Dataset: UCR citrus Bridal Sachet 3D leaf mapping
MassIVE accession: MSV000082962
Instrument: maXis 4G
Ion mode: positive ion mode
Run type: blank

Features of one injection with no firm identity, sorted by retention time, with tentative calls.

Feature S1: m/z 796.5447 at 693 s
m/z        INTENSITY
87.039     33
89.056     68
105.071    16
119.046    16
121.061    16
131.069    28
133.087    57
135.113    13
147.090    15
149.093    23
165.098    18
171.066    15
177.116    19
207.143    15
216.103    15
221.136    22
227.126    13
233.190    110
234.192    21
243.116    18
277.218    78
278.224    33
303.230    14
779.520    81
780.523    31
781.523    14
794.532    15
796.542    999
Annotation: Tentatively Triton X-100.13, CC(C)(C)CC(C)(C)c1ccc(OCCOCCOCCOCCOCCOCCOCCOCCOCCOCCOCCOCCOCCO)cc1 or a related isomer (C40H74O14, [M+NH4]+). This scan alone may not settle the call. Confidence 0.51.
Ranked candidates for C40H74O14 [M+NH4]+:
- Triton X-100.13, CC(C)(C)CC(C)(C)c1ccc(OCCOCCOCCOCCOCCOCCOCCOCCOCCOCCOCCOCCOCCO)cc1 (0.30)
- CCCCCCCCc1ccc(OCCOCCOCCOCCOCCOCCOCCOCCOCCOCCOCCOCCOCCO)cc1 (0.12)
- none of these (0.58)

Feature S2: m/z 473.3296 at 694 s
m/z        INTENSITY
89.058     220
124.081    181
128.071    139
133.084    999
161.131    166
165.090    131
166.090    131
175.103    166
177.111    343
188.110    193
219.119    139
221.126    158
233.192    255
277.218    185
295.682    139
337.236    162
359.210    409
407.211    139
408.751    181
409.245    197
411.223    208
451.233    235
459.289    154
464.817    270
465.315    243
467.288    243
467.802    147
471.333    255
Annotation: By mass alone: 128.071 C6H10NO2+, 89.058 C4H9O2+.

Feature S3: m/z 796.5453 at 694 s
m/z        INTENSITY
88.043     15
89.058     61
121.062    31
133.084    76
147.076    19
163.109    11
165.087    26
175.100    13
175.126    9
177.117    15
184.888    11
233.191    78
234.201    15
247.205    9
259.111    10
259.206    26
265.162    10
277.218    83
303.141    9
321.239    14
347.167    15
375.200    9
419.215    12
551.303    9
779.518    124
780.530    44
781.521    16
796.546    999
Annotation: Ion formula probably C40H78NO14+. This scan alone may not settle the call. Confidence 0.82.
Ranked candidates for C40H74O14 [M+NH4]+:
- Triton X-100.13, CC(C)(C)CC(C)(C)c1ccc(OCCOCCOCCOCCOCCOCCOCCOCCOCCOCCOCCOCCOCCO)cc1 (0.13)
- CCCCCCCCc1ccc(OCCOCCOCCOCCOCCOCCOCCOCCOCCOCCOCCOCCOCCO)cc1 (0.12)
- none of these (0.75)

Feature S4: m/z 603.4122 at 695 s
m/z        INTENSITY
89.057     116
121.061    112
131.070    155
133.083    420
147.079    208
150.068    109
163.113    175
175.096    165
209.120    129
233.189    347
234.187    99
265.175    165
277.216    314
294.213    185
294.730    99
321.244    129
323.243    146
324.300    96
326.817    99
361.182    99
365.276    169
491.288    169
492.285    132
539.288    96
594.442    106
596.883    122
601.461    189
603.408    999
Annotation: Ion formula probably C32H59O10+. This scan alone may not settle the call.

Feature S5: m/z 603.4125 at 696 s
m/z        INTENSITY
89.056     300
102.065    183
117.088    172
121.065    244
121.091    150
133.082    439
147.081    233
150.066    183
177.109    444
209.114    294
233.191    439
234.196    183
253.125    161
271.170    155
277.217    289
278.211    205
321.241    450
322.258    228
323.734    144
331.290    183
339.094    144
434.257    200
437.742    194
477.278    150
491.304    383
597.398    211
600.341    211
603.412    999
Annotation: Ion formula probably C32H59O10+. This scan alone may not settle the call. Some main peaks are unassigned, so the spectrum may be mixed.

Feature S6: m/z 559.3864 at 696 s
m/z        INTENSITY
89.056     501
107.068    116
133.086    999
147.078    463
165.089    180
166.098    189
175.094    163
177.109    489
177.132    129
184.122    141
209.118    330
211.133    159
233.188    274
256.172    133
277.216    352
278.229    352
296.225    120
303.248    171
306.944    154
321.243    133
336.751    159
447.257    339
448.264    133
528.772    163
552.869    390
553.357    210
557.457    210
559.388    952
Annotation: Ion formula probably C30H55O9+. This scan alone may not settle the call.

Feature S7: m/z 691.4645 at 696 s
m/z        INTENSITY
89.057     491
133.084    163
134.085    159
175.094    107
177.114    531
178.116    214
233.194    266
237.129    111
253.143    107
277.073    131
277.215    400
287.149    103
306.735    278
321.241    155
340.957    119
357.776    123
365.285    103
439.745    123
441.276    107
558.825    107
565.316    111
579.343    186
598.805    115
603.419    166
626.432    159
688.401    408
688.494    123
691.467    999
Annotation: Ion formula probably C36H67O12+. This scan alone may not settle the call.

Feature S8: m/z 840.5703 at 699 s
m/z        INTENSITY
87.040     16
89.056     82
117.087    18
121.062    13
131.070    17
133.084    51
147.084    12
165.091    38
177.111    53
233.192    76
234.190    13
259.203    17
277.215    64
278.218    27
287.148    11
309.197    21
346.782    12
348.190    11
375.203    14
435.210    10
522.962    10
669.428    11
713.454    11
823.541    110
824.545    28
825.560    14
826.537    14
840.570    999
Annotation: The ion is C42H82NO15+. This scan alone may not settle the call.

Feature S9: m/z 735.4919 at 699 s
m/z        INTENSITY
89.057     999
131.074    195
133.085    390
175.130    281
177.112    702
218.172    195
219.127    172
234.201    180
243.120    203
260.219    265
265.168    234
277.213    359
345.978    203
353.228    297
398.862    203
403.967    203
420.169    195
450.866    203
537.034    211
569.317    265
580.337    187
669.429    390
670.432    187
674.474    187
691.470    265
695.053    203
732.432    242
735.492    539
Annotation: Ion formula probably C38H71O13+. This scan alone may not settle the call. Some main peaks are unassigned, so the spectrum may be mixed.

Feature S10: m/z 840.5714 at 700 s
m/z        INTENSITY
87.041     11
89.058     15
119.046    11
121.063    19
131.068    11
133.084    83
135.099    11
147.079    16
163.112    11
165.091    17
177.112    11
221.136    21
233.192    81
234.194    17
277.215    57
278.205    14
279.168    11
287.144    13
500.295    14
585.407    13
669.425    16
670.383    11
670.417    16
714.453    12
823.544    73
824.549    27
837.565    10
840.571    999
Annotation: C42H82NO15+; most likely C42H78O15 as [M+NH4]+. No structure assigned. This scan alone may not settle the call. Confidence 0.87.
Ranked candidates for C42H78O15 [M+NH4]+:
- Triton X-100.14, CC(C)(C)CC(C)(C)c1ccc(OCCOCCOCCOCCOCCOCCOCCOCCOCCOCCOCCOCCOCCOCCO)cc1 (0.30)
- CCCCCCCCc1ccc(OCCOCCOCCOCCOCCOCCOCCOCCOCCOCCOCCOCCOCCOCCO)cc1 (0.09)
- none of these (0.61)

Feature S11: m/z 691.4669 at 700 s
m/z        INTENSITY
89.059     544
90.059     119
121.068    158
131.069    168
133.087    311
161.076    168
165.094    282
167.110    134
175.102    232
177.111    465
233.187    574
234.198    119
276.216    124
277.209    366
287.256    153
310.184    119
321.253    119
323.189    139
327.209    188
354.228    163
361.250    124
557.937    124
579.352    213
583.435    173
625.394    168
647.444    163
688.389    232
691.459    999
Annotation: Ion formula probably C36H67O12+. This scan alone may not settle the call.

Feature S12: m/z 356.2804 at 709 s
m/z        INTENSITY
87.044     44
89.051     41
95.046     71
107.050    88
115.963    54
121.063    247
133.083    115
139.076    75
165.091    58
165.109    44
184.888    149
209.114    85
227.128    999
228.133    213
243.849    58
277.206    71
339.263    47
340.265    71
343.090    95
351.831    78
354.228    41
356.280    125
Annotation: [M+NH4]+ of C20H34O4; best candidate, uncertain: CC(C)(C)CC(C)(C)c1ccc(OCCOCCOCCO)cc1. This scan alone may not settle the call. Confidence 0.58.
Ranked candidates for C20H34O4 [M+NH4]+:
- CC(C)(C)CC(C)(C)c1ccc(OCCOCCOCCO)cc1 (0.58)
- CCCCCC(C)(C)c1ccc(OCCOCCOCCO)cc1 (0.03)
- none of these (0.39)

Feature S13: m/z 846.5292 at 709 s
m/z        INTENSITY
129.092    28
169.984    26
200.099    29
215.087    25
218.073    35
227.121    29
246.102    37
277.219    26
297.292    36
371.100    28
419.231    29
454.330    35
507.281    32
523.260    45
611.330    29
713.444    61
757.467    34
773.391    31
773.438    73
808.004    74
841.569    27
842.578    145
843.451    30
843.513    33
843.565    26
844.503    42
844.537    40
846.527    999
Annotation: By mass alone: 129.092 C7H13O2+.

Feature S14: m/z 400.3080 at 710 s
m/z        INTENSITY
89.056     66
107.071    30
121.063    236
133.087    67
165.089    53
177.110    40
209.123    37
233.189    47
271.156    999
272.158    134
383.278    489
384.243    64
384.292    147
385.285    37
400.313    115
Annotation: The ion is C22H42NO5+. This scan alone may not settle the call.

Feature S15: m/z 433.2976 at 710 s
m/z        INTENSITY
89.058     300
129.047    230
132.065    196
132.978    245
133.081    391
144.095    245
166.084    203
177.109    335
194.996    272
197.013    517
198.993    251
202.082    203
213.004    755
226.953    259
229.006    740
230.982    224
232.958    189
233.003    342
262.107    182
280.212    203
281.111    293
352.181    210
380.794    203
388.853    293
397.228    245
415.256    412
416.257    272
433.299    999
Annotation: By mass alone: 132.065 C5H10NO3+, 89.058 C4H9O2+.

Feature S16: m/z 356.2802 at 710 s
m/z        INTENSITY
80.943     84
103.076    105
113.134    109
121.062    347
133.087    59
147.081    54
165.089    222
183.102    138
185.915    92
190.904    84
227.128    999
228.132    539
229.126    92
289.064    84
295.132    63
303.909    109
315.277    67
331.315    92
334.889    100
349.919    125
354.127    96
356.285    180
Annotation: [M+NH4]+ of C20H34O4; best candidate, uncertain: CC(C)(C)CC(C)(C)c1ccc(OCCOCCOCCO)cc1. This scan alone may not settle the call. Confidence 0.58.
Ranked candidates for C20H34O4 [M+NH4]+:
- CC(C)(C)CC(C)(C)c1ccc(OCCOCCOCCO)cc1 (0.58)
- CCCCCC(C)(C)c1ccc(OCCOCCOCCO)cc1 (0.03)
- none of these (0.39)

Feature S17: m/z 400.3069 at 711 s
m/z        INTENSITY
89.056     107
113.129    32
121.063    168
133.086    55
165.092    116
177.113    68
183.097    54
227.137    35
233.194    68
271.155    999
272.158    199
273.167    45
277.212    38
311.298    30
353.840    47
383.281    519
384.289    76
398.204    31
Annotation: [M+NH4]+ of C22H38O5; best candidate, uncertain: Triton X-45(n=4), CC(C)(C)CC(C)(C)c1ccc(OCCOCCOCCOCCO)cc1. Class: Benzene and substituted derivatives. This scan alone may not settle the call. Confidence 0.52.
Ranked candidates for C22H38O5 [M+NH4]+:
- Triton X-45(n=4), CC(C)(C)CC(C)(C)c1ccc(OCCOCCOCCOCCO)cc1 (0.52)
- none of these (0.48)

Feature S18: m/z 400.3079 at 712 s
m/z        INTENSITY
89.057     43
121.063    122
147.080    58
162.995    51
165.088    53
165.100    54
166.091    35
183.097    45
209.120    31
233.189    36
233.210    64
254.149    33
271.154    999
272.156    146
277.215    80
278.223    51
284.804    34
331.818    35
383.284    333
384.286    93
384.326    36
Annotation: [M+NH4]+ of C22H38O5; best candidate, uncertain: Triton X-45(n=4), CC(C)(C)CC(C)(C)c1ccc(OCCOCCOCCOCCO)cc1. Class: Benzene and substituted derivatives. This scan alone may not settle the call. Confidence 0.52.
Ranked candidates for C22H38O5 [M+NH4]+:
- Triton X-45(n=4), CC(C)(C)CC(C)(C)c1ccc(OCCOCCOCCOCCO)cc1 (0.52)
- none of these (0.48)

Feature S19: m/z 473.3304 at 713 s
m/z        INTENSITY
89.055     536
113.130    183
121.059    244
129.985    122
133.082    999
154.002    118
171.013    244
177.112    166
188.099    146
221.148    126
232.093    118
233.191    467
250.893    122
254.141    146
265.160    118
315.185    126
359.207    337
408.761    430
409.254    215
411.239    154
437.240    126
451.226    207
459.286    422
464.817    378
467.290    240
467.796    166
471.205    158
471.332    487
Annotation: Ion formula probably C26H47O7+. The selected precursor is its M+2 isotope peak.
